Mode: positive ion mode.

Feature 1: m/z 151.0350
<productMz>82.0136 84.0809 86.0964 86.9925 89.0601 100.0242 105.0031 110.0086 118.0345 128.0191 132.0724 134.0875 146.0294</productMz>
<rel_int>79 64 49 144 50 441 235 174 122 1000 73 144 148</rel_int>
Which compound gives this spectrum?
Probably not a sample metabolite as such: magnesium adduct ion, MgC5H7N2O2+. (p = 0.79). It comes off at 0.9 min.

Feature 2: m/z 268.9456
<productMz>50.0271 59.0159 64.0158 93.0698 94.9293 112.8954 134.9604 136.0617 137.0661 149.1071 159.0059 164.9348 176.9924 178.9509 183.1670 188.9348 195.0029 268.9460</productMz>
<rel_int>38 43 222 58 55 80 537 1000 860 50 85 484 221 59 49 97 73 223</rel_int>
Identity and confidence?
Unknown. It comes off at 1.0 min.

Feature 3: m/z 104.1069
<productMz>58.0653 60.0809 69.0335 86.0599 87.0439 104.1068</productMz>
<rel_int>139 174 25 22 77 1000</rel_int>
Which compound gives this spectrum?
Mass differences fit C2H6O to 58.0653. Likely Choline, C[N+](C)(C)CCO (C5H14NO, [M]+). Class: Organonitrogen compounds. (p = 0.89). It comes off at 1.2 min.
Chance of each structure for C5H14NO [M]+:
- Choline, C[N+](C)(C)CCO 0.89
- none of these 0.11

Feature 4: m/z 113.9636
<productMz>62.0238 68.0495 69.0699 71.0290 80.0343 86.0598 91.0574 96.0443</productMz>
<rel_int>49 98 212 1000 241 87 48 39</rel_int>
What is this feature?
No annotation. It comes off at 2.2 min.

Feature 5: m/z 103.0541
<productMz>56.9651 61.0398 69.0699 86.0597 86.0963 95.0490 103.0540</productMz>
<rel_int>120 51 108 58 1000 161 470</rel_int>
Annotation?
Not annotated. It comes off at 2.7 min.

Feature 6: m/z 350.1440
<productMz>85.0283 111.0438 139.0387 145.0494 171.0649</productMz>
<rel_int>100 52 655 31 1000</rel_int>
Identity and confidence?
Tentatively COc1ccc(O)c(OC2OC(CO)C(O)C(O)C2O)c1OC or a related isomer (C14H20O9, [M+NH4]+). Class: Organooxygen compounds. (p = 0.51). It comes off at 2.7 min.
Chance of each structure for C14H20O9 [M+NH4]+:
- Koaburaside, COc1cc(OC2OC(CO)C(O)C(O)C2O)cc(OC)c1O 0.23
- Leonuriside A, COc1cc(O)cc(OC)c1OC1OC(CO)C(O)C(O)C1O 0.10
- COc1ccc(O)c(OC2OC(CO)C(O)C(O)C2O)c1OC 0.05
- none of these 0.62

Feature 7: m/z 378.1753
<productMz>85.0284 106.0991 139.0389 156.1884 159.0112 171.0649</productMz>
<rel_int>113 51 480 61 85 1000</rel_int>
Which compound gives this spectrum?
Tentative composition C16H28NO9+. (p = 0.64). It comes off at 2.7 min.

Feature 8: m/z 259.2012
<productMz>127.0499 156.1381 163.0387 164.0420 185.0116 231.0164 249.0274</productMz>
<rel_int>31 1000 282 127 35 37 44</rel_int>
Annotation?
Tentative composition C13H27N2O3+. (p = 0.55). It comes off at 4.0 min.

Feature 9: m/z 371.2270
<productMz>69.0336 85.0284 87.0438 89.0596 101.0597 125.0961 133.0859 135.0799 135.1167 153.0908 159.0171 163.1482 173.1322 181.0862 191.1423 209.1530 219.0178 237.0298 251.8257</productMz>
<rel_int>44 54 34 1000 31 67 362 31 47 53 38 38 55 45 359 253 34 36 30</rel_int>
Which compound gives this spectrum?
Tentative composition C16H35O9+. (p = 0.73). It comes off at 4.0 min.

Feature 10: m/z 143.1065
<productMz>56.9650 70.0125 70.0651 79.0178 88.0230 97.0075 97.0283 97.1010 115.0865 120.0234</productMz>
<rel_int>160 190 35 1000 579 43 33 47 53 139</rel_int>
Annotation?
Tentative composition C8H15O2+. The call may need more than this one scan. Some main peaks are unassigned, so the spectrum may be mixed. It comes off at 4.1 min.

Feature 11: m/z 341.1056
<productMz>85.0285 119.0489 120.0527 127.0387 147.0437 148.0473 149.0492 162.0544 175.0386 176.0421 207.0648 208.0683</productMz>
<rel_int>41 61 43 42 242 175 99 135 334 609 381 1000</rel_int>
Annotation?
Composition C15H18NO8+; not identified further. The selected precursor is its M+1 isotope peak. It comes off at 4.4 min.

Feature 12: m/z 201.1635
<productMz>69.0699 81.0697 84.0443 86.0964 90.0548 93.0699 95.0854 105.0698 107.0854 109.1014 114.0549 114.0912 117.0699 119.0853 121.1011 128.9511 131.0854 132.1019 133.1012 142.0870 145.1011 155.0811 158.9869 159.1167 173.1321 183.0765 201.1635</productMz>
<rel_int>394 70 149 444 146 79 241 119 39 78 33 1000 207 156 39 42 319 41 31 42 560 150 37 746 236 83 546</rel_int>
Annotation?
Mass differences fit C2H4 to 173.1321, C3H6 to 159.1167, C4H8 to 145.1011. By mass alone: 159.1167 C12H15+, 145.1011 C11H13+, 69.0699 C5H9+. It comes off at 4.9 min.

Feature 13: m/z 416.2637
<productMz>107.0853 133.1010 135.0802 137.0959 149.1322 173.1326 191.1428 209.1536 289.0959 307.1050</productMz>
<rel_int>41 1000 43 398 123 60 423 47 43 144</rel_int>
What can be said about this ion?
Likely formula C21H34O7 ([M+NH4]+, ion C21H38NO7+). (p = 0.72). It comes off at 5.3 min.

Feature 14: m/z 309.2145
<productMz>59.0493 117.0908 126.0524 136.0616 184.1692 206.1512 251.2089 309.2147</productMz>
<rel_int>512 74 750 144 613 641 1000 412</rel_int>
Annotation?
[M+Na]+ of C15H30N2O3; best candidate, uncertain: carboxymethyl-dimethyl-[3-(octanoylamino)propyl]azanium, CCCCCCCC(=O)NCCC[N+](C)(C)CC(=O)[O-]. (p = 0.69). It comes off at 5.8 min.
Chance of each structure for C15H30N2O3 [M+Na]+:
- carboxymethyl-dimethyl-[3-(octanoylamino)propyl]azanium, CCCCCCCC(=O)NCCC[N+](C)(C)CC(=O)[O-] 0.69
- none of these 0.31

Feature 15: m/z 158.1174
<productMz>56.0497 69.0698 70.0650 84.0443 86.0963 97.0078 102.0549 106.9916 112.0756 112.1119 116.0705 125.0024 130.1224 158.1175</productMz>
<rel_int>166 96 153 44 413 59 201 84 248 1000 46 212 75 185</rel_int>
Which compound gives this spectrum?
Mass differences fit CH2O2 to 112.1119, C2H6O to 112.0756, C4H8 to 102.0549. Likely formula C8H15NO2 ([M+H]+, ion C8H16NO2+). (p = 0.85). It comes off at 6.5 min.
Chance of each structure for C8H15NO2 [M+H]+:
- 2-(ethenylamino)-4-methylpentanoic acid, C=CNC(CC(C)C)C(=O)O 0.06
- 2-methyl-4-(2-methylpropyl)-1,3-oxazolidin-5-one, CC(C)CC1NC(C)OC1=O 0.04
- none of these 0.90

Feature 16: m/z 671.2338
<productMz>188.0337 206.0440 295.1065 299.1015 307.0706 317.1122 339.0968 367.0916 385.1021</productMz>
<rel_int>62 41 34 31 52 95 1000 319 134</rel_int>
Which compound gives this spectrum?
Tentative composition C35H35N4O10+. (p = 0.70). It comes off at 7.4 min.

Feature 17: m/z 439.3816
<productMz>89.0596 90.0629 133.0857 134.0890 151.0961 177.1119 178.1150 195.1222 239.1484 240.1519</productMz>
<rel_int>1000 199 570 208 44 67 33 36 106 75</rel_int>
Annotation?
Likely formula C23H48O6 ([M+NH4]+, ion C23H52NO6+). The selected precursor is its M+1 isotope peak. (p = 0.83). It comes off at 11.5 min.

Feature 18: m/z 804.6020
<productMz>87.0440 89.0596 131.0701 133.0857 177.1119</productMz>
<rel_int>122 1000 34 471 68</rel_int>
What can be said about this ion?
Likely formula C40H82O14 ([M+NH4]+, ion C40H86NO14+). This scan alone may not settle the call. (p = 0.87). It comes off at 11.7 min.
Chance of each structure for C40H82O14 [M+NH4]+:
- CCCCCCCCCCCCCCOCCOCCOCCOCCOCCOCCOCCOCCOCCOCCOCCOCCOCCO 0.40
- none of these 0.60

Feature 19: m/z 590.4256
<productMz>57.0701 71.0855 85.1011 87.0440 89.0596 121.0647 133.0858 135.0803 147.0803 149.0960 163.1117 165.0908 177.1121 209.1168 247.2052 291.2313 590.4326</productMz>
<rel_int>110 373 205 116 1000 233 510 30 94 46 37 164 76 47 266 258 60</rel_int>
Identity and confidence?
Main product ions: 291.2313 C19H31O2+, 247.2052 C17H27O+, 121.0647 C8H9O+, 71.0855 C5H11+. Tentatively CCCCCCCCCc1ccc(OCCOCCOCCOCCOCCOCCOCCOCCO)cc1 or a related isomer (C31H56O9, [M+NH4]+). Class: Phenol ethers. (p = 0.52). It comes off at 11.9 min.
Chance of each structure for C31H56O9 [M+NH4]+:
- CCCCCCCCCc1ccc(OCCOCCOCCOCCOCCOCCOCCOCCO)cc1 0.15
- CCCCCCC(C)(C)c1ccc(OCCOCCOCCOCCOCCOCCOCCOCCO)cc1 0.15
- none of these 0.70

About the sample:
Organism: Nicotiana benthamiana
Mass spectrometer: Q Exactive
This injection: genotype: transient expression of PmSPS1 and KOMT1
Study: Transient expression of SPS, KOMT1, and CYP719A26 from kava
Tags: PmCYP719A26, kava
